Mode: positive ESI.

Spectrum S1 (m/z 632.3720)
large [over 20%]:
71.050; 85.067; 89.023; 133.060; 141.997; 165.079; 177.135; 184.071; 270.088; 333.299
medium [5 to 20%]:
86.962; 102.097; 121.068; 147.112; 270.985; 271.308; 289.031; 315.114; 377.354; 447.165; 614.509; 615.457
No confident match or formula. Eluted at 989 s.

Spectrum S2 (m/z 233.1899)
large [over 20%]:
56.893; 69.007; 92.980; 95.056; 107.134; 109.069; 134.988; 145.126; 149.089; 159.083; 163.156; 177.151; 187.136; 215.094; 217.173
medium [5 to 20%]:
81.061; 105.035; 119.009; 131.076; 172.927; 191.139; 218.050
No annotation. Eluted at 989 s.

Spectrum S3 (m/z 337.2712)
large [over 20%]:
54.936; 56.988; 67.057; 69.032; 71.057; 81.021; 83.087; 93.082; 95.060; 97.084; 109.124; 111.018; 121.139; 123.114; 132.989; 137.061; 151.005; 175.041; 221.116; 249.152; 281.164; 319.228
Unassigned. Eluted at 989 s.

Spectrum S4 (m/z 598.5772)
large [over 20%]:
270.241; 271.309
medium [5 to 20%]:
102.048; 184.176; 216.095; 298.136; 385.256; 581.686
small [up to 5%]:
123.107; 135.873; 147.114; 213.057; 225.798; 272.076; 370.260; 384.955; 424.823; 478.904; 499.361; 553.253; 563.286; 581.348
Tentative composition C37H76NO4+. Much of the strong signal is not assigned to this ion. Eluted at 992 s.

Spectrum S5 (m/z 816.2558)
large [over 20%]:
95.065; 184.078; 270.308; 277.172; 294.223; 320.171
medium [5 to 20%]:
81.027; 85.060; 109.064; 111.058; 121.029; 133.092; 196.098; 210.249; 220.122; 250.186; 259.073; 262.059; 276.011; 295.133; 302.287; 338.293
No confident match or formula. Eluted at 993 s.

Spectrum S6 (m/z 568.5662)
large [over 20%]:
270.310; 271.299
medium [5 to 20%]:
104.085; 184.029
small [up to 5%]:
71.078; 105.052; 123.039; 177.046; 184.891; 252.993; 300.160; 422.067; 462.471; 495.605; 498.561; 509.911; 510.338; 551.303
Tentative composition C36H74NO3+. Much of the strong signal is not assigned to this ion. Eluted at 994 s.

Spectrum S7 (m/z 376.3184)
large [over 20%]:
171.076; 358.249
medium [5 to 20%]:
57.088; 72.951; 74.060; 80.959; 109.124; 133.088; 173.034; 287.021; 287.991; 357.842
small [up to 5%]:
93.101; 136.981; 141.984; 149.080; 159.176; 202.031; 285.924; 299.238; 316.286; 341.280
Unknown. Eluted at 997 s.

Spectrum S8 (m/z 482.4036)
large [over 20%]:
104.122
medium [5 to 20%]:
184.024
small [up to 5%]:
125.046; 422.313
Tentative composition C25H56NO7+. A better scan would help confirm this. Much of the strong signal is not assigned to this ion. Eluted at 997 s.

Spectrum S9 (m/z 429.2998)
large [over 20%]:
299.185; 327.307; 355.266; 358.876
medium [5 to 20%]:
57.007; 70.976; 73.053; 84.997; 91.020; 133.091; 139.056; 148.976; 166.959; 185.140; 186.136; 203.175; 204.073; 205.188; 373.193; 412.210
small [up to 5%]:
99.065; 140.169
Tentative composition C27H41O4+. Eluted at 997 s.

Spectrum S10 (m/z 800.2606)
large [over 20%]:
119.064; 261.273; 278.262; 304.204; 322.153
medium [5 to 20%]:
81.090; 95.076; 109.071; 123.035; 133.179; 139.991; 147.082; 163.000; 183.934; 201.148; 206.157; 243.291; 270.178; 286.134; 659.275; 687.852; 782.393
Not annotated. Eluted at 998 s.

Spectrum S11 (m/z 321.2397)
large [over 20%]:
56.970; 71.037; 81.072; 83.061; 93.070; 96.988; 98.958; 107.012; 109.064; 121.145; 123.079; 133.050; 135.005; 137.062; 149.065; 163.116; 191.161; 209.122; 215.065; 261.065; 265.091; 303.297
No confident match or formula. Eluted at 998 s.

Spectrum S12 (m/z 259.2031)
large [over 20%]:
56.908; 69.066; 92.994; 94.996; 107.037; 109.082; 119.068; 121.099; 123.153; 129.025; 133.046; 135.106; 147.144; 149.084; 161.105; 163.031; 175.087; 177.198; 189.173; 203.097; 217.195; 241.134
The ion is C16H28NaO+. This ion alone may not settle the call. Eluted at 1001 s.

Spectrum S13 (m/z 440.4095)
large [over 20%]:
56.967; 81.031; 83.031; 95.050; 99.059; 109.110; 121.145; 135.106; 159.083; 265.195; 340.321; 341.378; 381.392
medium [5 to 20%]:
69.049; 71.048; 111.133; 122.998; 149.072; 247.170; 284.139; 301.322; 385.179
The ion is C27H54NO3+. A better scan would help confirm this. Much of the strong signal is not assigned to this ion. Eluted at 1003 s.

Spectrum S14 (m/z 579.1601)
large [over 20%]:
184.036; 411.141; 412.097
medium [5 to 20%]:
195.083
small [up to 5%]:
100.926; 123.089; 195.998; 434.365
No annotation. Eluted at 1004 s.

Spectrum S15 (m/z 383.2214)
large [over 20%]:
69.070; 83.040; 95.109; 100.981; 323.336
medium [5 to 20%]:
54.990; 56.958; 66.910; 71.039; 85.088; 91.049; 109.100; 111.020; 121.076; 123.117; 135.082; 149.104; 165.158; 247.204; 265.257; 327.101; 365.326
Unknown. Eluted at 1005 s.

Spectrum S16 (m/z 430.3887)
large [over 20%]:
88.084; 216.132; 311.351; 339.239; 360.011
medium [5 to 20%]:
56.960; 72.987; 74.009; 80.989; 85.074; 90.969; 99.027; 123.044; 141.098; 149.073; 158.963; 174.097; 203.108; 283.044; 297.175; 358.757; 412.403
Tentative composition C25H52NO4+. Much of the strong signal is not assigned to this ion. Eluted at 1005 s.

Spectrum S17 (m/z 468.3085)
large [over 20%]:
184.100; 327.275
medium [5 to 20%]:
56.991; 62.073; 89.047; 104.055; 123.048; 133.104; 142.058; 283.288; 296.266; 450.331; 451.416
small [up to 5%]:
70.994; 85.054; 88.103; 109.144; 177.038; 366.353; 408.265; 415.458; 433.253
Tentative composition C22H47NO7P+. Estimated probability 0.66. Eluted at 1006 s.

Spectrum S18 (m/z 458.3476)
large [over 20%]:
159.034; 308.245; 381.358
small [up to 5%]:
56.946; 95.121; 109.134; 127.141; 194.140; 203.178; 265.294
Tentative composition C25H48NO6+. This ion alone may not settle the call. Eluted at 1011 s.

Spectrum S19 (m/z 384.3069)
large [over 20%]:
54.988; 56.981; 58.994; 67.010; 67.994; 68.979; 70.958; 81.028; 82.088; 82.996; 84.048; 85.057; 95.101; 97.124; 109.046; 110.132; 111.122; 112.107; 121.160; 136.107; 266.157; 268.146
No annotation. Eluted at 1012 s.

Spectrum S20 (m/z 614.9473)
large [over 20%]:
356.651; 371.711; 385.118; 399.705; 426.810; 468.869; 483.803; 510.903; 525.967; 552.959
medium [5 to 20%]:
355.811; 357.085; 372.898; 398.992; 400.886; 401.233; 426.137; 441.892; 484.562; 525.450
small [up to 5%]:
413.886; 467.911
Reads as inorganic or metal-containing ion. Estimated probability 0.65. Eluted at 1012 s.

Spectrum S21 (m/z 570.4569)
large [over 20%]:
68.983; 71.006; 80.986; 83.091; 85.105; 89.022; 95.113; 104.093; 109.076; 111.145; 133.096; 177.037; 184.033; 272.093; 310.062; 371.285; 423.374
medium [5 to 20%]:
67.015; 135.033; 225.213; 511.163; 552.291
Not annotated. Eluted at 1013 s.

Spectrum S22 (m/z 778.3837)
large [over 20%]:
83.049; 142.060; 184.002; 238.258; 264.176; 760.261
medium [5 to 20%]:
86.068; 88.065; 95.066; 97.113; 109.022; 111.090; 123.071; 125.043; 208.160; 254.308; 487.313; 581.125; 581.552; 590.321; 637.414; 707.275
Unassigned. Eluted at 1014 s.

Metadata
Sample origin: Homo sapiens
Acquired on: Orbitrap Eclipse
Study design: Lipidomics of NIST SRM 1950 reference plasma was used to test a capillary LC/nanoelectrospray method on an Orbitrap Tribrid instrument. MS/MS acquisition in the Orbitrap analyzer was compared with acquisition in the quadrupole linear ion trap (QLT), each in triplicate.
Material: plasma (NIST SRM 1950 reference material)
Method: MS/MS in quadrupole linear ion trap
Dataset: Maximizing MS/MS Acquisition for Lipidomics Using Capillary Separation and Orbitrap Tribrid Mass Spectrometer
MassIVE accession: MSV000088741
